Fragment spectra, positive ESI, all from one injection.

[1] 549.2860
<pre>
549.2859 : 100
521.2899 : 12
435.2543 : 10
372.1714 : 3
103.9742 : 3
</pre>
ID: Tentative composition C34H37N4O3+. Elutes at 729 s.
Peak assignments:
- m/z 372.1714 C23H22N3O2+ (C11H15NO lost)
- m/z 435.2543 C29H31N4+ (C5H6O3 lost)
- m/z 521.2899 C33H37N4O2+ (CO lost)
- m/z 549.2859 precursor

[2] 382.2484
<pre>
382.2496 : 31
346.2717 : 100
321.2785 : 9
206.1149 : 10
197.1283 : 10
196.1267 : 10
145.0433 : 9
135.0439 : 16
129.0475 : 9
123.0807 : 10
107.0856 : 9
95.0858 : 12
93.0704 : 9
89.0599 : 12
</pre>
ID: Neutral losses: HCl to 346.2717. By mass alone: 123.0807 C8H11O+, 107.0856 C8H11+, 95.0858 C7H11+, 93.0704 C7H9+, 89.0599 C4H9O2+. No confident formula. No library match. Elutes at 650 s.

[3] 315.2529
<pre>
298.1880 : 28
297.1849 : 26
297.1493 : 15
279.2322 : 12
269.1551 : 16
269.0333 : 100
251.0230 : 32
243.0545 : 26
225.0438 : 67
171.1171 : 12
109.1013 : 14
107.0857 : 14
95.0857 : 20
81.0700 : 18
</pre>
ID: Tentative composition C18H35O4+. Much of the strong signal is not assigned to this ion. Elutes at 538 s.

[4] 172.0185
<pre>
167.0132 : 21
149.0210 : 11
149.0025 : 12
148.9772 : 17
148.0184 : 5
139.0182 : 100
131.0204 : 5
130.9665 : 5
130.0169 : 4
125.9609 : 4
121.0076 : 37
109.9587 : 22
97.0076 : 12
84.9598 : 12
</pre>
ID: Reads as calcium adduct ion (CaC7H6N3+). Elutes at 34 s.

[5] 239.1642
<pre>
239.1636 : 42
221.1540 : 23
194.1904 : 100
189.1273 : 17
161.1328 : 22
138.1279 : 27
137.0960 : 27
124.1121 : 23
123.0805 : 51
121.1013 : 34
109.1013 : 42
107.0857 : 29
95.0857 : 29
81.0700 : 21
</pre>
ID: Ion C14H23O3+, likely [M+H]+ of C14H22O3; structure open. Elutes at 542 s.
Peak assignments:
- m/z 81.0700 C6H9+ (C8H14O3 lost)
- m/z 95.0857 C7H11+ (C7H12O3 lost)
- m/z 107.0857 C8H11+ (C6H12O3 lost)
- m/z 109.1013 C8H13+ (C6H10O3 lost)
- m/z 121.1013 C9H13+ (C5H10O3 lost)
- m/z 123.0805 C8H11O+ (C6H12O2 lost)
- m/z 137.0960 C9H13O+ (C5H10O2 lost)
- m/z 161.1328 C12H17+ (C2H6O3 lost)
- m/z 189.1273 C13H17O+ (CH6O2 lost)
- m/z 221.1540 C14H21O2+ (H2O lost)
- m/z 239.1636 precursor

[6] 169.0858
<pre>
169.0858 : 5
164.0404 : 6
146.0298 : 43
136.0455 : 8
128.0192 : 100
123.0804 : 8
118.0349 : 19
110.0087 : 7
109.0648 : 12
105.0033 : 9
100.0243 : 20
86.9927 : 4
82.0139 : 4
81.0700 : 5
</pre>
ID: Composition C9H13O3+; not identified further. A better scan would help confirm this. Much of the strong signal is not assigned to this ion. Elutes at 33 s.

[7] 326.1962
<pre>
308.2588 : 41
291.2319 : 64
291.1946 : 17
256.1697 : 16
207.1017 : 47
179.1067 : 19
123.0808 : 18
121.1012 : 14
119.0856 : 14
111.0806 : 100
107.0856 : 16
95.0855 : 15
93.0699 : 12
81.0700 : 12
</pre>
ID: Ion C17H28NO5+, likely [M+NH4]+ of C17H24O5; structure open. Elutes at 589 s.
Peak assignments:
- m/z 81.0700 C6H9+
- m/z 93.0699 C7H9+
- m/z 95.0855 C7H11+
- m/z 107.0856 C8H11+
- m/z 111.0806 C7H11O+
- m/z 119.0856 C9H11+
- m/z 121.1012 C9H13+
- m/z 123.0808 C8H11O+
- m/z 179.1067 C11H15O2+ (C6H13NO3 lost)
- m/z 207.1017 C12H15O3+ (C5H13NO2 lost)

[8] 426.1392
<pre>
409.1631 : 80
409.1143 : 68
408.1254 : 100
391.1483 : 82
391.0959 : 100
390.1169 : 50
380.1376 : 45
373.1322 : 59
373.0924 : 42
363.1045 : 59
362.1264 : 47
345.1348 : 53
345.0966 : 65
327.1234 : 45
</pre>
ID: Composition C19H24NO10+; not identified further. This ion alone may not settle the call. Elutes at 192 s.

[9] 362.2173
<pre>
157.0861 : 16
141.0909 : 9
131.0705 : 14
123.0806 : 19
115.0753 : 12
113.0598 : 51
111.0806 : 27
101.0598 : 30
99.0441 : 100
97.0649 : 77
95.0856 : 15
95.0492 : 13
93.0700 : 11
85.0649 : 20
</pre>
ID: Ion C17H32NO7+, likely [M+NH4]+ of C17H28O7; structure open. Elutes at 565 s.
Peak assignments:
- m/z 85.0649 C5H9O+
- m/z 93.0700 C7H9+
- m/z 95.0492 C6H7O+
- m/z 95.0856 C7H11+
- m/z 97.0649 C6H9O+
- m/z 99.0441 C5H7O2+
- m/z 101.0598 C5H9O2+
- m/z 111.0806 C7H11O+
- m/z 113.0598 C6H9O2+
- m/z 115.0753 C6H11O2+
- m/z 123.0806 C8H11O+
- m/z 131.0705 C6H11O3+
- m/z 141.0909 C8H13O2+
- m/z 157.0861 C8H13O3+

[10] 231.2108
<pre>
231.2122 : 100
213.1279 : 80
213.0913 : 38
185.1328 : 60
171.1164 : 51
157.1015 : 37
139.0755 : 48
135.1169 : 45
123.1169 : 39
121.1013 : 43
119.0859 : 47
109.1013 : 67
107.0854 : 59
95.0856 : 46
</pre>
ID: Composition C17H27+; not identified further. Elutes at 580 s.

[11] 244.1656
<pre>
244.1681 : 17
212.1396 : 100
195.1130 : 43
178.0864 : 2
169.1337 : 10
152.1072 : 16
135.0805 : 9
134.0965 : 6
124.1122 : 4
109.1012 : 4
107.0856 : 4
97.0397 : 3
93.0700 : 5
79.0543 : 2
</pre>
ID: Ion C11H22N3O3+, likely [M+H]+ of C11H21N3O3; structure open. Elutes at 175 s.
Peak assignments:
- m/z 93.0700 C7H9+ (C4H13N3O3 lost)
- m/z 107.0856 C8H11+ (C3H11N3O3 lost)
- m/z 124.1122 C8H14N+ (C3H8N2O3 lost)
- m/z 134.0965 C9H12N+ (C2H10N2O3 lost)
- m/z 135.0805 C9H11O+ (C2H11N3O2 lost)
- m/z 152.1072 C9H14NO+ (C2H8N2O2 lost)
- m/z 169.1337 C9H17N2O+ (C2H5NO2 lost)
- m/z 195.1130 C10H15N2O2+ (CH7NO lost)
- m/z 212.1396 C10H18N3O2+ (CH4O lost)
- m/z 244.1681 precursor

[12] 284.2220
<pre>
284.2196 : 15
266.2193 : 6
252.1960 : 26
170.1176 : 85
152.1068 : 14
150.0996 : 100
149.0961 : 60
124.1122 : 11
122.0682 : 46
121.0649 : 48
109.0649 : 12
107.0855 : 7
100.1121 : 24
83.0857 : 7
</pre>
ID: Ion C16H30NO3+, likely [M+H]+ of C16H29NO3; structure open. Elutes at 559 s.
Peak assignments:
- m/z 83.0857 C6H11+
- m/z 100.1121 C6H14N+ (C10H16O3 lost)
- m/z 107.0855 C8H11+ (C8H19NO3 lost)
- m/z 109.0649 C7H9O+ (C9H21NO2 lost)
- m/z 121.0649 C8H9O+ (C8H21NO2 lost)
- m/z 124.1122 C8H14N+ (C8H16O3 lost)
- m/z 149.0961 C10H13O+ (C6H17NO2 lost)
- m/z 170.1176 C9H16NO2+ (C7H14O lost)
- m/z 252.1960 C15H26NO2+ (CH4O lost)
- m/z 284.2196 precursor

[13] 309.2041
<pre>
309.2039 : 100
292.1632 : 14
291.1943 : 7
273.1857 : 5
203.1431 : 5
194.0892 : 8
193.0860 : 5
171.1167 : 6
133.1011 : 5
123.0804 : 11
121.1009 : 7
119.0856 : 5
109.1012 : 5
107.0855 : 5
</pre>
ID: Neutral losses: H2O to 291.1943. By mass alone: 133.1011 C10H13+, 123.0804 C8H11O+, 121.1009 C9H13+, 109.1012 C8H13+, 107.0855 C8H11+. No confident formula. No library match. Elutes at 535 s.

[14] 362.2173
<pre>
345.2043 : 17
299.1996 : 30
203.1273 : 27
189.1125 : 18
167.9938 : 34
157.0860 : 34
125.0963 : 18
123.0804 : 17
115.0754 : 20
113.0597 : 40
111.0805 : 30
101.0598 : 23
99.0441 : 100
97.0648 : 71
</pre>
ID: Tentative composition C17H32NO7+. Elutes at 596 s.
Possible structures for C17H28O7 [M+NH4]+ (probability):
- Monic acid A, CC(=CC(=O)O)CC1OCC(CC2OC2C(C)C(C)O)C(O)C1O, p=0.14
- CC(=CC(=O)O)C(O)C1OCC(CC=CC(C)C(C)O)C(O)C1O, p=0.11
- not listed, p=0.75
Peak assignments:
- m/z 97.0648 C6H9O+
- m/z 99.0441 C5H7O2+
- m/z 101.0598 C5H9O2+
- m/z 111.0805 C7H11O+
- m/z 113.0597 C6H9O2+
- m/z 115.0754 C6H11O2+
- m/z 123.0804 C8H11O+
- m/z 125.0963 C8H13O+
- m/z 157.0860 C8H13O3+
- m/z 189.1125 C9H17O4+ (C8H15NO3 lost)
- m/z 203.1273 C10H19O4+ (C7H13NO3 lost)

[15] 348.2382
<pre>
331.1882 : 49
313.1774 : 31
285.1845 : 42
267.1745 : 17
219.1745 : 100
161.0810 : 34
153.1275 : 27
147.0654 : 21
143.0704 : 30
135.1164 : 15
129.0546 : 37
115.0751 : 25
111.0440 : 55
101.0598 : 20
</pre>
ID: Ion C17H34NO6+, likely [M+NH4]+ of C17H30O6; structure open. Elutes at 584 s.
Peak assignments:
- m/z 101.0598 C5H9O2+
- m/z 111.0440 C6H7O2+
- m/z 115.0751 C6H11O2+
- m/z 129.0546 C6H9O3+
- m/z 135.1164 C10H15+
- m/z 143.0704 C7H11O3+
- m/z 147.0654 C6H11O4+
- m/z 153.1275 C10H17O+ (C7H17NO5 lost)
- m/z 161.0810 C7H13O4+ (C10H21NO2 lost)
- m/z 219.1745 C15H23O+ (C2H11NO5 lost)

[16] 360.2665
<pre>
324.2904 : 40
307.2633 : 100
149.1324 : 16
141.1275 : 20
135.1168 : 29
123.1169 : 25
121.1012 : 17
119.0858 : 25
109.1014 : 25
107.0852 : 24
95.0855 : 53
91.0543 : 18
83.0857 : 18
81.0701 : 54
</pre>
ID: Neutral losses: HCl to 324.2904. By mass alone: 149.1324 C11H17+, 141.1275 C9H17O+, 135.1168 C10H15+, 123.1169 C9H15+, 121.1012 C9H13+, 119.0858 C9H11+, 109.1014 C8H13+, 107.0852 C8H11+, 95.0855 C7H11+, 91.0543 C7H7+, 83.0857 C6H11+, 81.0701 C6H9+. No confident formula. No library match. Elutes at 649 s.

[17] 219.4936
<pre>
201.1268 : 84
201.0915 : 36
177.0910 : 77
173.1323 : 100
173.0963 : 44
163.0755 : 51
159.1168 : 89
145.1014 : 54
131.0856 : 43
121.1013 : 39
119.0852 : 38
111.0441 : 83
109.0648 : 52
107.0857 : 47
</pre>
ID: No confident formula. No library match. Elutes at 523 s.

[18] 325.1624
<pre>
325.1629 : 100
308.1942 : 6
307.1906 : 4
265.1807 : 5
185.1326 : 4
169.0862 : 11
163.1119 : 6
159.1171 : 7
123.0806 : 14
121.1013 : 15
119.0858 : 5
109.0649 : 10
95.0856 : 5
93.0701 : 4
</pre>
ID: Tentative composition C15H26NaO6+. This ion alone may not settle the call. Elutes at 518 s.
Peak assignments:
- m/z 93.0701 C7H9+
- m/z 95.0856 C7H11+
- m/z 109.0649 C7H9O+
- m/z 119.0858 C9H11+
- m/z 121.1013 C9H13+
- m/z 123.0806 C8H11O+
- m/z 159.1171 C12H15+ (C3H11NaO6 lost)
- m/z 163.1119 C11H15O+ (C4H11NaO5 lost)
- m/z 169.0862 C9H13O3+ (C6H13NaO3 lost)
- m/z 185.1326 C14H17+ (CH9NaO6 lost)
- m/z 325.1629 precursor

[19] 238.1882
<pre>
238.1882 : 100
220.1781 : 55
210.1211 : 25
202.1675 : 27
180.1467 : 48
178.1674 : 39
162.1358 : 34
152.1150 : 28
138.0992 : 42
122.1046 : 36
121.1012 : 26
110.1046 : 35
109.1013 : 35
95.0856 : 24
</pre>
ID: Composition C15H25O2+; not identified further. What was isolated is the M+1 isotope of that ion. Elutes at 558 s.

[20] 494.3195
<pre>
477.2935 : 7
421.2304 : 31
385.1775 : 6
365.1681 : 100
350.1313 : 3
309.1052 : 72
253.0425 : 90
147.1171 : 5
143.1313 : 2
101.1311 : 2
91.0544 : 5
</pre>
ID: Ranked ion formulas (unconfirmed): C30H44N3OS+ 0.28; C24H45N3NaO6+ 0.09. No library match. Elutes at 745 s.

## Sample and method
Source given for the study: environmental samples
Acquired on: Q Exactive
Method: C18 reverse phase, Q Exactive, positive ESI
Extract: solid phase extraction (PPL), methanol
Material: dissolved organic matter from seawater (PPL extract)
Data set: Lab ETNP 2017 and 2018
Accession: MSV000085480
